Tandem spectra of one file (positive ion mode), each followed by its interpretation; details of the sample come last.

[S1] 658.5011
dominant (over 50%): 202.0777 [C16H10+•]
minor (4 to 15%): 144.9821 203.0809 439.3568 457.3674 [C30H49O3+] 474.3939 [C30H52NO3+] 479.3493 507.3652 [C28H52NaO6+] 508.3989 [C30H54NO5+] 530.4176 [C31H57NNaO4+] 630.5062 [C37H69NNaO5+ (loss of CO)] 644.4857 [C37H67NNaO6+ (loss of CH2)]
trace (up to 4%): 475.3972 480.3526 502.4088 508.4354 590.5136 622.4440 628.4904 631.5095 645.4894 658.5007 [C38H69NNaO6+ (precursor)]
Call: Tentative composition C38H69NNaO6+. This ion alone may not settle the call. (p = 0.85).

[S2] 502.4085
dominant (over 50%): 67.0543 [C5H7+] 229.1435 [C12H21O4+] 467.3730 [C28H51O5+ (loss of H2O + NH3)]
major (15 to 50%): 57.0699 [C4H9+] 109.1012 [C8H13+] 313.2742 [C19H37O3+]
Call: Tentative composition C28H56NO6+.

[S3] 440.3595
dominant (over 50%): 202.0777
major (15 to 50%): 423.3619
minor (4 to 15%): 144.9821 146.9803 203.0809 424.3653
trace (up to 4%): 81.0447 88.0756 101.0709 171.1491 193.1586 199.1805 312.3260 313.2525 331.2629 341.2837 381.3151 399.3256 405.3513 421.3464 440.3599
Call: Tentative composition C30H47O2+. What was isolated is the M+1 isotope of that ion.

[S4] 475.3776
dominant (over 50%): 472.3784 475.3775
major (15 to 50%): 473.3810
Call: Tentative composition C30H51O4+. A better scan would help confirm this.

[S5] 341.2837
dominant (over 50%): 67.0542 [C5H7+] 109.1012 [C8H13+] 193.1588 [C13H21O+] 341.2828 [C24H37O+ (precursor)]
Call: Tentative composition C24H37O+. (p = 0.54).

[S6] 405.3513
dominant (over 50%): 405.3515 [C30H45+ (precursor)]
major (15 to 50%): 81.0699 [C6H9+] 95.0855 [C7H11+]
Call: Ion formula C30H45+; adduct and structure open. This ion alone may not settle the call. (p = 0.98).

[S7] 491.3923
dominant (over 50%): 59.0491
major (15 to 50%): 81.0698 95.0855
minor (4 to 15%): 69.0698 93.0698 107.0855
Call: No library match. Ranked ion formulas (unconfirmed): C31H55O2S+ 0.15. By mass alone: 107.0855 C8H11+, 95.0855 C7H11+, 93.0698 C7H9+, 81.0698 C6H9+, 69.0698 C5H9+, 59.0491 C3H7O+.

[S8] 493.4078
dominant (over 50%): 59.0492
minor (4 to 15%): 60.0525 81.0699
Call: Ion formula C30H54NO4+; adduct and structure open. What was isolated is the M+1 isotope of that ion. (p = 0.95).
